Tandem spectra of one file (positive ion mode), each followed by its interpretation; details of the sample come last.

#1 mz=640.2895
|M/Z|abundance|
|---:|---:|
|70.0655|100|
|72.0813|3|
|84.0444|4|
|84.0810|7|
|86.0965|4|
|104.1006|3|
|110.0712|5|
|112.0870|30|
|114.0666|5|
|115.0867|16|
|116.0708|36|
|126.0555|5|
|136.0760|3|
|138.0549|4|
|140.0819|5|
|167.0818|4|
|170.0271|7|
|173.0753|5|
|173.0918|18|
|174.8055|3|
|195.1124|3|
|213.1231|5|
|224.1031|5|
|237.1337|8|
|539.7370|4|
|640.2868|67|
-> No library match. No confident formula. By mass alone: 173.0918 C7H13N2O3+, 116.0708 C5H10NO2+, 115.0867 C5H11N2O+, 84.0810 C5H10N+, 70.0655 C4H8N+. Often a marker: 70.0655 (proline immonium); isomers are possible. tR 86 s.

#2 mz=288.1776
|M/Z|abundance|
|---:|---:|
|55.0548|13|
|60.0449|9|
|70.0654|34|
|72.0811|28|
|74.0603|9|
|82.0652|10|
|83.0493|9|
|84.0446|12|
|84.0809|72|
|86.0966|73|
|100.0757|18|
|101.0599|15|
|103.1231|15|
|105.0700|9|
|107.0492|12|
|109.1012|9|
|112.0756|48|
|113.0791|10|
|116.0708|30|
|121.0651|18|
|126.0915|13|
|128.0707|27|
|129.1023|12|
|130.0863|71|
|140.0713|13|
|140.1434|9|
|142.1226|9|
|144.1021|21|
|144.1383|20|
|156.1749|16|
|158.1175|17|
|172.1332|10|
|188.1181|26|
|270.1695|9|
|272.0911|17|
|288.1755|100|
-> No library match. Candidate ion formulas, none certain: C12H27NNaO5+ (score 0.09, explains 92%). By mass alone: 156.1749 C10H22N+, 109.1012 C8H13+, 105.0700 C8H9+, 86.0966 C5H12N+, 84.0809 C5H10N+, 84.0446 C4H6NO+, 83.0493 C5H7O+, 82.0652 C5H8N+, 74.0603 C3H8NO+, 72.0811 C4H10N+, 70.0654 C4H8N+, 60.0449 C2H6NO+, 55.0548 C4H7+. Often a marker: 86.0966 (leucine or isoleucine immonium), 84.0809 (lysine or pipecolate immonium), 84.0446 (glutamate or glutamine fragment); isomers are possible. tR 90 s.

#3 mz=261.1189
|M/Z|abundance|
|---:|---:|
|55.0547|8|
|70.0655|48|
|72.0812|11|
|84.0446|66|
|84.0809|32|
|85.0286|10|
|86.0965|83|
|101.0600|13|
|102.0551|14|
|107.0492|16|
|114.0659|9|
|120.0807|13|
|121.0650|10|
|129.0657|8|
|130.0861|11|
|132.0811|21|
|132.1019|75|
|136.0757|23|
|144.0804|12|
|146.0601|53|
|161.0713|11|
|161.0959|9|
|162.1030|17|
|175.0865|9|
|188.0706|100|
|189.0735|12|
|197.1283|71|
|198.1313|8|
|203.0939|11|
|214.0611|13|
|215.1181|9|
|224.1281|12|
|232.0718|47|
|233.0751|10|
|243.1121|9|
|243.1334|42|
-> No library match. No confident formula. By mass alone: 132.1019 C6H14NO2+, 132.0811 C9H10N+, 129.0657 C5H9N2O2+, 120.0807 C8H10N+, 114.0659 C4H8N3O+, 102.0551 C4H8NO2+, 84.0446 C4H6NO+, 72.0812 C4H10N+, 70.0655 C4H8N+, 55.0547 C4H7+. Often a marker: 84.0446 (glutamate or glutamine fragment), 70.0655 (proline immonium); isomers are possible. tR 83 s.

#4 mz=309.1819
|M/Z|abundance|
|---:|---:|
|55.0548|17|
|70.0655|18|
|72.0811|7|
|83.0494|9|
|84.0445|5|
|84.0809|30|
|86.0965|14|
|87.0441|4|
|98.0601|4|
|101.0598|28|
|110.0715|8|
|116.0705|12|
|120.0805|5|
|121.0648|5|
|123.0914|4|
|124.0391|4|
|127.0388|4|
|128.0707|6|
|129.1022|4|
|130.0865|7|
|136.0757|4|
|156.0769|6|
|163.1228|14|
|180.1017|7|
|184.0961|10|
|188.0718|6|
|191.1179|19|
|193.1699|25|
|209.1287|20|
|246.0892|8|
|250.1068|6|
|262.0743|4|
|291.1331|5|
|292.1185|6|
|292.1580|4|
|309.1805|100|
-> Ion formula probably C16H25N2O4+. A better scan would help confirm this. (p = 0.86). tR 89 s.
Peak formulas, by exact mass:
m/z 309.1805 C16H25N2O4+ (precursor)
m/z 250.1068 C13H16NO4+
m/z 209.1287 C11H17N2O2+
m/z 193.1699 C12H21N2+
m/z 191.1179 C11H15N2O+
m/z 184.0961 C9H14NO3+
m/z 180.1017 C10H14NO2+
m/z 163.1228 C10H15N2+
m/z 136.0757 C8H10NO+
m/z 130.0865 C6H12NO2+
m/z 129.1022 C6H13N2O+
m/z 128.0707 C6H10NO2+
m/z 127.0388 C6H7O3+
m/z 124.0391 C6H6NO2+
m/z 123.0914 C7H11N2+
m/z 121.0648 C8H9O+
m/z 120.0805 C8H10N+
m/z 116.0705 C5H10NO2+
m/z 101.0598 C5H9O2+
m/z 98.0601 C5H8NO+
m/z 87.0441 C4H7O2+
m/z 86.0965 C5H12N+
m/z 84.0809 C5H10N+
m/z 84.0445 C4H6NO+
m/z 83.0494 C5H7O+
m/z 72.0811 C4H10N+
m/z 70.0655 C4H8N+
m/z 55.0548 C4H7+

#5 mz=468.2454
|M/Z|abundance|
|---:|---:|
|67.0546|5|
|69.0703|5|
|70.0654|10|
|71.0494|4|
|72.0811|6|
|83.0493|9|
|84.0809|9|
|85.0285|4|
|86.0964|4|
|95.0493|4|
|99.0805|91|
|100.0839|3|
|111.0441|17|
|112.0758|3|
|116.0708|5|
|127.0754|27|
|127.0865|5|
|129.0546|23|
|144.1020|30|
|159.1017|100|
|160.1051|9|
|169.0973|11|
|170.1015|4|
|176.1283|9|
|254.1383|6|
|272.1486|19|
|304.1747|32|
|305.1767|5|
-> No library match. Candidate ion formulas, none certain: C21H34N5O7+ (score 0.20, explains 96%). By mass alone: 169.0973 C8H13N2O2+, 159.1017 C8H15O3+, 144.1020 C7H14NO2+, 127.0754 C7H11O2+, 116.0708 C5H10NO2+, 111.0441 C6H7O2+, 99.0805 C6H11O+, 84.0809 C5H10N+, 83.0493 C5H7O+, 72.0811 C4H10N+, 70.0654 C4H8N+, 69.0703 C5H9+. tR 87 s.

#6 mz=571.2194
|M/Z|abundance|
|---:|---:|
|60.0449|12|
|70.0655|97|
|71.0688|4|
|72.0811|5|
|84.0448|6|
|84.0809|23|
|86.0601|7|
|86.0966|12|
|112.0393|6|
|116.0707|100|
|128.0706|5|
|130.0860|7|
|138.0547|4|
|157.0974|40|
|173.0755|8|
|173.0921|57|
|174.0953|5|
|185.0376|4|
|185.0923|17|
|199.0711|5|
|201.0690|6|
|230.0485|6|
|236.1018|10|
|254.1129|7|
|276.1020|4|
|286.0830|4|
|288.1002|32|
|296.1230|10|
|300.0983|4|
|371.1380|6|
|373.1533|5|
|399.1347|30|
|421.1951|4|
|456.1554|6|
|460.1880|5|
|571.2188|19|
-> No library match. No confident formula. By mass alone: 173.0921 C7H13N2O3+, 157.0974 C7H13N2O2+, 116.0707 C5H10NO2+, 112.0393 C5H6NO2+, 86.0966 C5H12N+, 86.0601 C4H8NO+, 84.0809 C5H10N+, 84.0448 C4H6NO+, 70.0655 C4H8N+, 60.0449 C2H6NO+. Often a marker: 84.0809 (lysine or pipecolate immonium), 70.0655 (proline immonium); isomers are possible. tR 87 s.

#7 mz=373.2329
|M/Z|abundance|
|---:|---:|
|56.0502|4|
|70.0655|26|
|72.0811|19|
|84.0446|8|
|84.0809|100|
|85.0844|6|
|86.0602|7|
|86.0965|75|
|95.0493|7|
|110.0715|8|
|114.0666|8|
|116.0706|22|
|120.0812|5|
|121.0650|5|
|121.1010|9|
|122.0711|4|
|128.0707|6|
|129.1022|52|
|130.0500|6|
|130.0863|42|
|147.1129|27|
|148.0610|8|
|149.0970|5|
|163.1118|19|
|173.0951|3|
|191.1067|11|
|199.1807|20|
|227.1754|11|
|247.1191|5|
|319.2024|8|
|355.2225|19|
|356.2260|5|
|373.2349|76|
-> Ion formula probably C18H33N2O6+. The call may need more than this one scan. (p = 0.58). tR 87 s.
Peak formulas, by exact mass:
m/z 373.2349 C18H33N2O6+ (precursor)
m/z 355.2225 C18H31N2O5+
m/z 319.2024 C18H27N2O3+
m/z 227.1754 C12H23N2O2+
m/z 199.1807 C11H23N2O+
m/z 191.1067 C12H15O2+
m/z 163.1118 C11H15O+
m/z 149.0970 C10H13O+
m/z 148.0610 C5H10NO4+
m/z 147.1129 C6H15N2O2+
m/z 130.0863 C6H12NO2+
m/z 130.0500 C5H8NO3+
m/z 129.1022 C6H13N2O+
m/z 128.0707 C6H10NO2+
m/z 121.0650 C8H9O+
m/z 120.0812 C8H10N+
m/z 116.0706 C5H10NO2+
m/z 95.0493 C6H7O+
m/z 86.0965 C5H12N+
m/z 86.0602 C4H8NO+
m/z 84.0809 C5H10N+
m/z 84.0446 C4H6NO+
m/z 72.0811 C4H10N+
m/z 70.0655 C4H8N+
m/z 56.0502 C3H6N+

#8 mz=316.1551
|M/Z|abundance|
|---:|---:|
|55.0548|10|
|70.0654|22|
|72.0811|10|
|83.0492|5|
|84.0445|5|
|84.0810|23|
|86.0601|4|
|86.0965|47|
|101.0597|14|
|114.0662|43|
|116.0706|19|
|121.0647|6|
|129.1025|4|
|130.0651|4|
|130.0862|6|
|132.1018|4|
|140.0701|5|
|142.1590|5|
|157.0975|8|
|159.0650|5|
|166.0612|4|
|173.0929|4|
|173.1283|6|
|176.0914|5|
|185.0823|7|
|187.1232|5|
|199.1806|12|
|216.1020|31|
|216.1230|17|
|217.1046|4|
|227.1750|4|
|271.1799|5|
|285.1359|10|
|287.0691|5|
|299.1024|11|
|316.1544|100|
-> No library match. No confident formula. By mass alone: 130.0651 C9H8N+, 129.1025 C6H13N2O+, 116.0706 C5H10NO2+, 86.0965 C5H12N+, 86.0601 C4H8NO+, 84.0810 C5H10N+, 84.0445 C4H6NO+, 83.0492 C5H7O+, 72.0811 C4H10N+, 70.0654 C4H8N+, 55.0548 C4H7+. Often a marker: 86.0965 (leucine or isoleucine immonium), 84.0810 (lysine or pipecolate immonium), 70.0654 (proline immonium); isomers are possible. tR 85 s.

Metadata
Sample origin: Mus musculus
Instrument: Q Exactive
Study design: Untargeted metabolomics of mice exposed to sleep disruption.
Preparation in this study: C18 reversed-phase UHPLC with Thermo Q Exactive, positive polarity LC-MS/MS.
Treatment: sleep disruption (group not specified)
Method: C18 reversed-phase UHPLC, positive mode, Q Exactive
Strain: C57BL/6N
Dataset: ONR MouseStudy
Repository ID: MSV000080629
